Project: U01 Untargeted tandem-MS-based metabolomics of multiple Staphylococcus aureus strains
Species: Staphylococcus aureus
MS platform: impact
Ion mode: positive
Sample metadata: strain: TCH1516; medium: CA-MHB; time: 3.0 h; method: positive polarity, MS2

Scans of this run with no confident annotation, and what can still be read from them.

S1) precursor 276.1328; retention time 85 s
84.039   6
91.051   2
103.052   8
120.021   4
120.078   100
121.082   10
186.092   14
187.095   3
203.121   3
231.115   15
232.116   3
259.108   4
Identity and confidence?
Tentative composition C14H18N3O3+. This ion alone may not settle the call. (p = 0.76)

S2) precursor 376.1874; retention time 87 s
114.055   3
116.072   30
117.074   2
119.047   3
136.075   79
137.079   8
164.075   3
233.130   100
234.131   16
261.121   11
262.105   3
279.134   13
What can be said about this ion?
[M+H]+ of C19H25N3O5; a weak lead is Pro-Tyr-Pro, O=C(NC(Cc1ccc(O)cc1)C(=O)N1CCCC1C(=O)O)C1CCCN1 or something close to it. Likely class: Polypeptides. (p = 0.64).
Possible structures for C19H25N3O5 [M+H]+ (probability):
- Pro-Tyr-Pro, O=C(NC(Cc1ccc(O)cc1)C(=O)N1CCCC1C(=O)O)C1CCCN1, p=0.64
- Tyr-Pro-Pro, NC(Cc1ccc(O)cc1)C(=O)N1CCCC1C(=O)N1CCCC1C(=O)O, p=0.08
- something else, p=0.28
Fragment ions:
- m/z 136.075 C8H10NO+
- m/z 233.130 C18H17+
- m/z 261.121 C14H17N2O3+
- m/z 279.134 C14H19N2O4+

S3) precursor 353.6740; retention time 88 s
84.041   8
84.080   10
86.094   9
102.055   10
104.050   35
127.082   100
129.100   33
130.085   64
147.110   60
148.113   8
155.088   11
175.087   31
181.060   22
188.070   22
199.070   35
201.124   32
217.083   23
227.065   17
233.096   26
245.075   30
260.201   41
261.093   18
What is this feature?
Low-mass fragments fit 104.050 C7H6N+, 102.055 C4H8NO2+, 84.080 C5H10N+.

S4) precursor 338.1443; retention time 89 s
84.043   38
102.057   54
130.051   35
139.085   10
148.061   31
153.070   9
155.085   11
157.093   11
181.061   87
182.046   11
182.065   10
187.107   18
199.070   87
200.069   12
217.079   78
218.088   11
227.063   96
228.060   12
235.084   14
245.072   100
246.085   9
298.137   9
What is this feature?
Low-mass fragments fit 155.085 C12H11+.

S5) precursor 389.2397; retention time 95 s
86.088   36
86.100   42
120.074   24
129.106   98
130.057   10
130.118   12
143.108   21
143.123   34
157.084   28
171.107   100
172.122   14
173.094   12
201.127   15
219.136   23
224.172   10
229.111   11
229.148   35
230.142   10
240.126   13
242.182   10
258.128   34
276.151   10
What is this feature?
Composition C17H33N4O6+; not identified further. This scan alone may not settle the call. Some main peaks are unassigned, so the spectrum may be mixed.

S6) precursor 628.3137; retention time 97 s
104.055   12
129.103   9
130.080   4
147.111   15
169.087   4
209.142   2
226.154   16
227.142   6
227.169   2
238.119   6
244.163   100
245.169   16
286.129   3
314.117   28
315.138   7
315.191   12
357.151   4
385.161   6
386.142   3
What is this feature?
C27H46N7O8S+; most likely C27H45N7O8S as [M+H]+. No structure assigned. Likely class: Polypeptides. This scan alone may not settle the call. (p = 0.90).
Possible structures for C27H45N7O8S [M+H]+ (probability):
- CSCCC(NC(=O)C(C)NC(=O)C1CCC(=O)N1)C(=O)NC(C)C(=O)N1CCCC1C(=O)NC(CCCCN)C(=O)O (in silico), p=0.18
- something else, p=0.82
Fragment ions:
- m/z 129.103 C6H13N2O+
- m/z 226.154 C11H20N3O2+
- m/z 227.142 C16H19O+
- m/z 244.163 C11H22N3O3+

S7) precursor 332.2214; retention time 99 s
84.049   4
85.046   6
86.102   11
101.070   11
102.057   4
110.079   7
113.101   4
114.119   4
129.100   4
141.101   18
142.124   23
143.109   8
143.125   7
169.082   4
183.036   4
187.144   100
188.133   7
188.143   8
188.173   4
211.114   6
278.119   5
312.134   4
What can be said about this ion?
Tentative composition C20H30NO3+. Some main peaks are unassigned, so the spectrum may be mixed.

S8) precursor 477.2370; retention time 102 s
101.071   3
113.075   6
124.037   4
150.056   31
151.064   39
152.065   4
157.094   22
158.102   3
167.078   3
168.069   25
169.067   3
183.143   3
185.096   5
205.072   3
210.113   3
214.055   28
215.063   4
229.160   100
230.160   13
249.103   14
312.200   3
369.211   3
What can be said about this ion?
C20H37N4O7S+; most likely C20H36N4O7S as [M+H]+. No structure assigned. Likely class: Polypeptides. This scan alone may not settle the call. (p = 0.86).
Possible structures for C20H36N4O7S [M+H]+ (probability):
- CCC(C)C(NC(=O)C1CCCN1C(=O)C(CCS(C)=O)NC(=O)C(N)C(C)O)C(=O)O (in silico), p=0.07
- CC(C)CC(NC(=O)C1CCCN1C(=O)C(CCS(C)=O)NC(=O)C(N)C(C)O)C(=O)O (in silico), p=0.03
- something else, p=0.90
Fragment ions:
- m/z 168.069 C5H14NO3S+
- m/z 185.096 C13H13O+
- m/z 229.160 C13H25OS+

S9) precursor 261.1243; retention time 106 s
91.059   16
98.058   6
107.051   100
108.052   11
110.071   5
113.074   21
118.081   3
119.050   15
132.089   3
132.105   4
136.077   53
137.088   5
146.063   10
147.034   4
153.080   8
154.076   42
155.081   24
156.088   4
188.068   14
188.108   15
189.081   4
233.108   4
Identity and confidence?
Composition C14H17N2O3+; not identified further. This scan alone may not settle the call.

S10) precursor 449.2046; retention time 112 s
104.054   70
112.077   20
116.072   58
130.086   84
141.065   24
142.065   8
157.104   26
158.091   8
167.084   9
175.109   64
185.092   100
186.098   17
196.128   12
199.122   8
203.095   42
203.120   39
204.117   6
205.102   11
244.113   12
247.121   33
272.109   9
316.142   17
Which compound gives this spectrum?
Tentative composition C18H33N4O7S+. (p = 0.58).
Possible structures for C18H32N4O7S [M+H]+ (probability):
- CSCCC(NC(=O)C(NC(=O)C(N)C(C)O)C(C)O)C(=O)N1CCCC1C(=O)O, p=0.27
- something else, p=0.73
Fragment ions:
- m/z 130.086 C6H12NO2+
- m/z 141.065 C6H9N2O2+
- m/z 142.065 C10H8N+
- m/z 157.104 C9H17S+
- m/z 158.091 C6H12N3O2+
- m/z 185.092 C8H13N2O3+
- m/z 196.128 C6H18N3O4+
- m/z 199.122 C13H15N2+
- m/z 203.095 C7H15N4OS+
- m/z 203.120 C9H19N2OS+
- m/z 247.121 C9H19N4O2S+
- m/z 316.142 C11H26NO7S+

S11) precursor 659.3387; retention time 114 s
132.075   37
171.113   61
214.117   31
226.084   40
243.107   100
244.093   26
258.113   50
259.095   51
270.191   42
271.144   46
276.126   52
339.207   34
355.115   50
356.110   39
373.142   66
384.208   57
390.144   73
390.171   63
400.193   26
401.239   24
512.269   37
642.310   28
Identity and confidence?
C27H47N8O11+; most likely C27H46N8O11 as [M+H]+. No structure assigned. This scan alone may not settle the call. (p = 0.71).
Fragment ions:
- m/z 171.113 C8H15N2O2+
- m/z 214.117 C9H16N3O3+
- m/z 270.191 C12H24N5O2+
- m/z 390.144 C10H24N5O11+
- m/z 642.310 C27H44N7O11+

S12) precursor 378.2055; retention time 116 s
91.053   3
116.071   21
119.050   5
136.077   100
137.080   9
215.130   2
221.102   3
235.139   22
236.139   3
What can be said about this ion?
Composition C19H28N3O5+; not identified further. Some main peaks are unassigned, so the spectrum may be mixed.

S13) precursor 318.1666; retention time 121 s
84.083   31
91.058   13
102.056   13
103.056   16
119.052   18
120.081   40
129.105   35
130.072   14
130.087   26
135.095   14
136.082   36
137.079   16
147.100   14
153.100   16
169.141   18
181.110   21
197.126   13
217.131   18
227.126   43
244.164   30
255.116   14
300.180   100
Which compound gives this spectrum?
Tentative composition C13H24N3O6+. This scan alone may not settle the call.

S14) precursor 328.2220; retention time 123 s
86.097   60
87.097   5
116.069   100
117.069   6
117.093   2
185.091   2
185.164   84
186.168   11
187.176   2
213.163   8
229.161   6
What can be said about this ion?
[M+H]+ of C16H29N3O4; a weak lead is Leu-Val-Pro, CC(C)CC(N)C(=O)NC(C(=O)N1CCCC1C(=O)O)C(C)C or something close to it. Likely class: Carboxylic acids and derivatives. (p = 0.52).
Possible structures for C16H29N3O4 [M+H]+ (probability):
- Ile-Val-Pro, CCC(C)C(N)C(=O)NC(C(=O)N1CCCC1C(=O)O)C(C)C, p=0.10
- Val-Ile-Pro, CCC(C)C(NC(=O)C(N)C(C)C)C(=O)N1CCCC1C(=O)O, p=0.08
- Leu-Val-Pro, CC(C)CC(N)C(=O)NC(C(=O)N1CCCC1C(=O)O)C(C)C, p=0.06
- Val-Leu-Pro, CC(C)CC(NC(=O)C(N)C(C)C)C(=O)N1CCCC1C(=O)O, p=0.04
- something else, p=0.72
Fragment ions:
- m/z 86.097 C5H12N+
- m/z 116.069 C5H10NO2+
- m/z 117.069 C9H9+
- m/z 185.164 C10H21N2O+

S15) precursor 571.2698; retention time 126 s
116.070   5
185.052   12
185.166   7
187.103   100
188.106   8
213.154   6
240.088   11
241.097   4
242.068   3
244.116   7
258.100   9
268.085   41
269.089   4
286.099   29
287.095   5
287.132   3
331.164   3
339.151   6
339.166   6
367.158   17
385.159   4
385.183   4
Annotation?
C24H39N6O10+; most likely C24H38N6O10 as [M+H]+. No structure assigned. (p = 0.78).
Fragment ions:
- m/z 116.070 C5H10NO2+
- m/z 258.100 C17H12N3+
- m/z 286.099 C6H16N5O8+

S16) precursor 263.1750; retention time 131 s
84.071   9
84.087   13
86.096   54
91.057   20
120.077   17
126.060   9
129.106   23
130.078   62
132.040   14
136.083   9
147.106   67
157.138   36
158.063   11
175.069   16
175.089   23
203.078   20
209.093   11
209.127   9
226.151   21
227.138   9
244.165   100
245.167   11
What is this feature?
Tentative composition C15H23N2O2+. Some main peaks are unassigned, so the spectrum may be mixed.

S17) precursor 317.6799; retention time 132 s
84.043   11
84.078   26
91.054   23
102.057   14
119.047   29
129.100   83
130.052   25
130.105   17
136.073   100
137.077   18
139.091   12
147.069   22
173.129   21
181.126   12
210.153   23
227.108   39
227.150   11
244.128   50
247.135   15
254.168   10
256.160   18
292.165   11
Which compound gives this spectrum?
Low-mass fragments fit 91.054 C7H7+. Commonly read as 91.054 (benzyl or tropylium), though other structures fit.

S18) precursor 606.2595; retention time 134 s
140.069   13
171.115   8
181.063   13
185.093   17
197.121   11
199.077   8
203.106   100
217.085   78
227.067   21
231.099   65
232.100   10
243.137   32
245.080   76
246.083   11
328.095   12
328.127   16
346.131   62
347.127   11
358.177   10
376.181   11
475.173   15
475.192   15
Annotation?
C24H40N5O13+; most likely C24H39N5O13 as [M+H]+. No structure assigned. This scan alone may not settle the call. (p = 0.89).
Fragment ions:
- m/z 140.069 C7H10NO2+
- m/z 171.115 C13H15+
- m/z 203.106 C13H15O2+
- m/z 217.085 C13H13O3+
- m/z 227.067 C9H11N2O5+
- m/z 243.137 C16H19O2+
- m/z 328.127 C17H18N3O4+
- m/z 347.127 C10H23N2O11+

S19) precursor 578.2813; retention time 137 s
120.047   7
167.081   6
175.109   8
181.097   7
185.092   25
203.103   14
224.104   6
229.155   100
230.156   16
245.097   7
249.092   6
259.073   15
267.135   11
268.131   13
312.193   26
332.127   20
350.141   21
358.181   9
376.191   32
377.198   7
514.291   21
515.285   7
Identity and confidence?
C24H44N5O9S+; most likely C24H43N5O9S as [M+H]+. No structure assigned. (p = 0.87).
Fragment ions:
- m/z 120.047 C4H10NOS+
- m/z 167.081 C8H11N2O2+
- m/z 181.097 C9H13N2O2+
- m/z 185.092 C8H13N2O3+
- m/z 203.103 C8H15N2O4+
- m/z 229.155 C11H21N2O3+
- m/z 249.092 C14H17O2S+
- m/z 332.127 C13H22N3O5S+
- m/z 350.141 C14H24NO9+
- m/z 377.198 C18H33O6S+

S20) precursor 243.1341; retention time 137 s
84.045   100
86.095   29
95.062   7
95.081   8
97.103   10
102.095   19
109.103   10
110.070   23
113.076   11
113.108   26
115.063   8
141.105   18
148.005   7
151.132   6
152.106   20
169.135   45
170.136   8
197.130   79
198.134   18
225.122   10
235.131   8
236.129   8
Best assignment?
C11H19N2O4+; most likely C11H18N2O4 as [M+H]+. No structure assigned.

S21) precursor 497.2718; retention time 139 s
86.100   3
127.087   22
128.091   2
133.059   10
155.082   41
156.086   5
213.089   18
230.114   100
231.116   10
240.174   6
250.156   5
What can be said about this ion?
[M+H]+ of C22H36N6O7; a weak lead is CCC(C)C(NC(=O)C1CCCN1C(=O)CN)C(=O)N1CCCC1C(=O)NC(CC(N)=O)C(=O)O or something close to it. Likely class: Polypeptides. (p = 0.52).
Possible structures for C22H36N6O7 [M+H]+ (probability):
- CCC(C)C(NC(=O)C1CCCN1C(=O)CN)C(=O)N1CCCC1C(=O)NC(CC(N)=O)C(=O)O, p=0.30
- CC(C)CC(NC(=O)C1CCCN1C(=O)CN)C(=O)N1CCCC1C(=O)NC(CC(N)=O)C(=O)O (in silico), p=0.10
- something else, p=0.60
Fragment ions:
- m/z 133.059 C4H9N2O3+
- m/z 155.082 C7H11N2O2+
- m/z 240.174 C17H22N+

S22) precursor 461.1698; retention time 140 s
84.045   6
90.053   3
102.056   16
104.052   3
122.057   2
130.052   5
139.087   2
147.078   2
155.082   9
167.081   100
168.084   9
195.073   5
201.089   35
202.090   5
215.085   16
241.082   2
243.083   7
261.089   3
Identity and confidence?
Tentative composition C18H29N4O8S+. (p = 0.85).
Fragment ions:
- m/z 102.056 C4H8NO2+
- m/z 167.081 C8H11N2O2+
- m/z 201.089 C13H13O2+
